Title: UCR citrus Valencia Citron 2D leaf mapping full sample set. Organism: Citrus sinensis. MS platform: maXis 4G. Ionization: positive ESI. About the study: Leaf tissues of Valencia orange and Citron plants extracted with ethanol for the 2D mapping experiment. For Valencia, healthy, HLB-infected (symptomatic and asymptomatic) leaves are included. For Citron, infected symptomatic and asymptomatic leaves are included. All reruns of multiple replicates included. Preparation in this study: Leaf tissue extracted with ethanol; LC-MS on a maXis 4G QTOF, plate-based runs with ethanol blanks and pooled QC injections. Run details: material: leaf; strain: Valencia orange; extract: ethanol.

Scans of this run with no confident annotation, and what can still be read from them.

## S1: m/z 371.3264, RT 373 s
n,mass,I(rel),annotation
1,81.030,11,
2,91.054,14,C7H7+
3,101.094,15,C6H13O+
4,131.070,9,C6H11O3+
5,134.104,9,
6,143.101,11,
7,145.098,14,C6H13N2O2+
8,167.109,10,
9,169.122,16,C10H17O2+
10,196.110,9,
11,211.131,10,
12,241.951,12,
13,255.104,13,
14,268.261,100,C17H34NO+
15,269.265,24,
16,279.030,9,
17,293.054,11,
18,346.235,10,
19,353.208,10,
20,355.058,12,
21,369.225,11,
22,369.269,11,
Interpretation: Tentative composition C21H43N2O3+.

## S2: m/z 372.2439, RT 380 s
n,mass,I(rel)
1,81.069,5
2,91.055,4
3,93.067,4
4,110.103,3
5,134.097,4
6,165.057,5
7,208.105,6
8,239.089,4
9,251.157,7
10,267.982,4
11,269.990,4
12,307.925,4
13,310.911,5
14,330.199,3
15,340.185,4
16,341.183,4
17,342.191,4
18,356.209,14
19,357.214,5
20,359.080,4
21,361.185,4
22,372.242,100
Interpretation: Tentative composition C25H30N3+.

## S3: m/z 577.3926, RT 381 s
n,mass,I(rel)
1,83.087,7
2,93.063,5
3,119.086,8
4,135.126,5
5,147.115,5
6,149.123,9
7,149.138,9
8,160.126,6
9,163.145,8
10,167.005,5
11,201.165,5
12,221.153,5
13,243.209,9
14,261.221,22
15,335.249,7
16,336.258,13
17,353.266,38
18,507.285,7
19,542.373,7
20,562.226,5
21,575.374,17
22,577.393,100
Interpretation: Low-mass fragments fit 149.138 C5H17N4O+, 119.086 C9H11+.

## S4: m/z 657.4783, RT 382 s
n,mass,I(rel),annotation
1,99.081,8,C6H11O+
2,101.098,5,
3,115.075,11,C6H11O2+
4,117.089,100,C6H13O2+
5,118.096,8,
6,135.097,5,
7,175.132,79,C9H19O3+
8,176.133,10,
9,233.173,39,C12H25O4+
10,291.215,10,C15H31O5+
11,343.111,5,
12,350.257,5,
13,388.852,7,
14,407.299,5,C21H43O7+
15,465.342,5,C24H49O8+
16,493.252,7,
17,599.425,5,
18,635.016,5,
19,654.371,5,
20,655.290,10,
21,655.474,5,
22,657.475,26,precursor
Interpretation: Likely PPG (11), CC(O)COC(C)COC(C)COC(C)COC(C)COC(C)COC(C)COC(C)COC(C)COC(C)COC(C)CO (C33H68O12, [M+H]+). Class: Organooxygen compounds.
Structure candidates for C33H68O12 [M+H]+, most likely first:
- PPG (11), CC(O)COC(C)COC(C)COC(C)COC(C)COC(C)COC(C)COC(C)COC(C)COC(C)COC(C)CO (76%)
- not listed (24%)

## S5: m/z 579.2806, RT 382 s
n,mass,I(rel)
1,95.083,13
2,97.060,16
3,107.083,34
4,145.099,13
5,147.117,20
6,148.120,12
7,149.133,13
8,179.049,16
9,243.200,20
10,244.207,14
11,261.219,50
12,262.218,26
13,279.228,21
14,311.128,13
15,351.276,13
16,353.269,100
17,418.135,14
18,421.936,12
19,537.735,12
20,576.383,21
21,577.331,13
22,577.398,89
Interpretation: Tentative composition C27H47O11S+. A better scan would help confirm this.

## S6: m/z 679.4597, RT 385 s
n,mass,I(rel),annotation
1,107.084,2,
2,115.079,4,
3,138.138,2,
4,145.047,2,C4H10NaO4+
5,177.162,2,
6,183.114,2,
7,233.187,2,
8,243.213,3,
9,244.208,3,
10,246.149,3,
11,261.221,14,C18H29O+
12,262.227,4,
13,269.175,2,C15H25O4+
14,336.266,4,
15,343.116,2,
16,353.269,22,C21H37O4+
17,354.273,2,
18,369.214,3,
19,388.142,3,
20,488.136,2,
21,565.252,2,
22,679.458,100,precursor
Interpretation: Likely PPG (11), CC(O)COC(C)COC(C)COC(C)COC(C)COC(C)COC(C)COC(C)COC(C)COC(C)COC(C)CO (C33H68O12, [M+Na]+). This ion alone may not settle the call.

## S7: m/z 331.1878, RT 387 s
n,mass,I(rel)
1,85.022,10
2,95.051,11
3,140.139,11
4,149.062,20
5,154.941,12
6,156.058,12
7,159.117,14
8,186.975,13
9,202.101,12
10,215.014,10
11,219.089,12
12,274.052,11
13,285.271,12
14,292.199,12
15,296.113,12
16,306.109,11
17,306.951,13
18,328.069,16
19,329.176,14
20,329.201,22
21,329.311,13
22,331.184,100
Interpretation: Composition C18H28NaO4+; not identified further. This ion alone may not settle the call. Some main peaks are unassigned, so the spectrum may be mixed.

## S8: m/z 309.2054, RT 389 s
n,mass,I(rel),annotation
1,91.053,3,
2,93.068,3,
3,97.098,8,
4,107.048,4,
5,107.089,4,
6,109.102,3,
7,120.088,3,
8,125.097,3,
9,143.092,3,
10,147.080,7,C10H11O+
11,155.106,3,
12,189.107,4,
13,190.115,4,
14,199.066,3,
15,205.119,3,
16,223.098,3,
17,223.137,10,
18,225.140,3,
19,263.197,3,
20,273.183,8,C18H25O2+ (loss of 2 H2O)
21,291.195,100,C18H27O3+ (loss of H2O)
22,292.203,24,
Interpretation: Ion C18H29O4+, likely [M+H]+ of C18H28O4; structure open.

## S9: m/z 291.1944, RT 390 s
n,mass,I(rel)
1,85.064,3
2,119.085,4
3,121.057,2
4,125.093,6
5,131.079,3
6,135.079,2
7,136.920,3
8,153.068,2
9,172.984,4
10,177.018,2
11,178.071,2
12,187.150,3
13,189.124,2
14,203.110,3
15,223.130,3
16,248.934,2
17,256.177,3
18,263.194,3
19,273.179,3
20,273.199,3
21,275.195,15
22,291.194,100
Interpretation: Tentative composition C18H27O3+. A better scan would help confirm this.

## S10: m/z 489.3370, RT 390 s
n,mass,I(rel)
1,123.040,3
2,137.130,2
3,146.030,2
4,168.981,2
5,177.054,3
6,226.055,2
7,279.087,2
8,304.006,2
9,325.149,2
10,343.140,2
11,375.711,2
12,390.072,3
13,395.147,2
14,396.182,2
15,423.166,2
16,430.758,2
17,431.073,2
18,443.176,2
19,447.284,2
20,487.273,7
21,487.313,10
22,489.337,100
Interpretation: Tentative composition C24H50NaO8+. This ion alone may not settle the call.

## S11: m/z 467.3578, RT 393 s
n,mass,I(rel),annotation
1,99.079,12,C6H11O+
2,101.077,6,
3,101.094,33,
4,115.073,9,
5,117.090,100,C6H13O2+
6,118.094,10,
7,159.139,10,C9H19O2+
8,175.130,52,
9,187.061,8,C8H11O5+
10,217.185,15,
11,233.174,34,C12H25O4+
12,250.159,6,
13,369.962,6,
14,408.318,7,
15,409.144,9,
16,415.199,6,
17,418.017,7,
18,423.200,14,
19,454.144,6,
20,460.997,6,
21,461.172,6,
22,467.362,16,precursor
Interpretation: Ion C24H51O8+, likely [M+H]+ of C24H50O8; structure open.
Structure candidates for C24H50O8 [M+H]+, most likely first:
- CCCOC(C)COC(C)COC(C)COC(C)COC(C)COC(C)COC(C)CO (38%)
- not listed (62%)

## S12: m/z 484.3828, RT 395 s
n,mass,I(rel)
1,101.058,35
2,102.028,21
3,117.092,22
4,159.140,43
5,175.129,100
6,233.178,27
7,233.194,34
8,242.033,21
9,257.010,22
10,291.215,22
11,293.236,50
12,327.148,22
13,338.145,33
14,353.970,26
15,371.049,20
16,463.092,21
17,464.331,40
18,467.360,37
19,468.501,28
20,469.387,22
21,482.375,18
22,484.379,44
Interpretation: Tentative composition C24H54NO8+. This ion alone may not settle the call. Some main peaks are unassigned, so the spectrum may be mixed.

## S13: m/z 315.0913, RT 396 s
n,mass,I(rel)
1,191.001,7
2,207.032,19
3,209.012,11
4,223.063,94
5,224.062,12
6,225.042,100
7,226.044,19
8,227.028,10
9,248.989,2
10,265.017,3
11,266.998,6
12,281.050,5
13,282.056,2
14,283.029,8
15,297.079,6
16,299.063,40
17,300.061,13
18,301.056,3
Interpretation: Likely siloxane background ion.

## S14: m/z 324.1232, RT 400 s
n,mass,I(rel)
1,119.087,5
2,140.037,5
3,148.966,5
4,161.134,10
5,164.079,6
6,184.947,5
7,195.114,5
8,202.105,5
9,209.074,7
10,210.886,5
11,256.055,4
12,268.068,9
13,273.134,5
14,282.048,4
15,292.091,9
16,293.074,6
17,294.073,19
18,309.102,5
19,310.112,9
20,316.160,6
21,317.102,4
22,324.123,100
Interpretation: Tentative composition C19H18NO4+.

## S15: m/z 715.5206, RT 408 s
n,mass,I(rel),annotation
1,101.096,9,C6H13O+
2,115.083,12,
3,117.064,10,
4,117.089,71,C6H13O2+
5,118.093,16,
6,175.133,100,C9H19O3+
7,176.134,12,
8,233.171,34,
9,234.173,7,
10,291.215,10,C15H31O5+
11,293.233,9,C15H33O5+
12,349.243,12,
13,367.262,8,C25H35O2+
14,391.211,8,C22H31O6+
15,407.295,13,
16,521.150,9,
17,531.561,10,
18,586.285,9,
19,591.291,7,
20,611.098,8,
21,713.456,11,
22,713.689,9,
Interpretation: Likely PPG (12), CC(O)COC(C)COC(C)COC(C)COC(C)COC(C)COC(C)COC(C)COC(C)COC(C)COC(C)COC(C)CO (C36H74O13, [M+H]+). Class: Organooxygen compounds.
Structure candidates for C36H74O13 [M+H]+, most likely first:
- PPG (12), CC(O)COC(C)COC(C)COC(C)COC(C)COC(C)COC(C)COC(C)COC(C)COC(C)COC(C)COC(C)CO (83%)
- not listed (17%)

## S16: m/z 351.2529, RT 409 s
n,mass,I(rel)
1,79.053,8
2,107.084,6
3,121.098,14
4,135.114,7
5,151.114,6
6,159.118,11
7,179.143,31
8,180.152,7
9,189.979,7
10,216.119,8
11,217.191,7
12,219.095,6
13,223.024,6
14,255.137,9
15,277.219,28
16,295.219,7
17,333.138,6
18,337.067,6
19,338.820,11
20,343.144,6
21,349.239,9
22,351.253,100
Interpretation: Tentative composition C21H35O4+.

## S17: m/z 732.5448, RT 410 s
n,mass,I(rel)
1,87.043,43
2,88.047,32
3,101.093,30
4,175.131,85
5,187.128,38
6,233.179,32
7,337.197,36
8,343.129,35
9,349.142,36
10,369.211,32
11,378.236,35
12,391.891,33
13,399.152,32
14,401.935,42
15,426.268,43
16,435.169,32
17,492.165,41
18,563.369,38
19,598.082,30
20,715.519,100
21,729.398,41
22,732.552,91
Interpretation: Neutral losses: NH3 to 715.519. Low-mass fragments fit 87.043 C4H7O2+.

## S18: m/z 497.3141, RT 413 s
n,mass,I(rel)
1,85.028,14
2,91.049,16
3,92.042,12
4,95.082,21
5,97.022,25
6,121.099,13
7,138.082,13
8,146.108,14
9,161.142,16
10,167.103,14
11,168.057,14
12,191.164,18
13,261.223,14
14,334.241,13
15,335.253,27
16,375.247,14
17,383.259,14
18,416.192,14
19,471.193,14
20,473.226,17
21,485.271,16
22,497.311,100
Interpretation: Tentative composition C27H45O8+. A better scan would help confirm this. Some main peaks are unassigned, so the spectrum may be mixed.

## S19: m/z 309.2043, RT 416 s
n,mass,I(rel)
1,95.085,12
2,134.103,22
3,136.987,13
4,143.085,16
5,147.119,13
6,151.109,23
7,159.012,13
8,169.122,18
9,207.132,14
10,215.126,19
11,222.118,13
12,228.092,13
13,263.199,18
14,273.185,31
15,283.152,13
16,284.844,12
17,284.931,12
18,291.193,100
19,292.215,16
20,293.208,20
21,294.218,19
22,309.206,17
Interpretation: Tentative composition C18H29O4+. A better scan would help confirm this. Some main peaks are unassigned, so the spectrum may be mixed.

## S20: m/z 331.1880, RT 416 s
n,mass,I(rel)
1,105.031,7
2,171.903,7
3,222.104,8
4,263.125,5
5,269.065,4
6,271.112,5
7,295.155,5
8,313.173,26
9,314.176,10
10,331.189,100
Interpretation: Tentative composition C18H28NaO4+. This ion alone may not settle the call.

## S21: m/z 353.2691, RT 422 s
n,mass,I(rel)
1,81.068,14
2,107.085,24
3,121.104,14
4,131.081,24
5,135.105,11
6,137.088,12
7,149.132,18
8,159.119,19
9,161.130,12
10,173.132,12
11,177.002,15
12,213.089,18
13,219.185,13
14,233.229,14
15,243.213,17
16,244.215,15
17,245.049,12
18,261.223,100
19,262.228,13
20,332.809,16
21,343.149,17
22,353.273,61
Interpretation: Ranked ion formulas (unconfirmed): C21H37O4+ (35% of fragment height). Low-mass fragments fit 107.085 C8H11+.

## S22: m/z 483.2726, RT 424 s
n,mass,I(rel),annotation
1,79.054,6,C6H7+
2,83.085,5,C6H11+
3,97.100,5,C7H13+
4,109.104,4,
5,111.117,5,C8H15+
6,137.063,7,
7,155.007,4,
8,177.020,4,
9,193.018,5,
10,287.123,5,C10H24O7P+
11,311.255,100,C19H35O3+
12,312.260,23,
13,313.264,5,
14,369.198,5,
15,370.135,4,
16,378.038,8,
17,388.146,4,
18,405.160,9,
19,406.158,9,
20,444.267,6,
21,481.151,4,
22,481.240,8,
Interpretation: Ion C22H44O9P+, likely [M+H]+ of C22H43O9P; structure open. Class: Glycerophospholipids. A better scan would help confirm this.
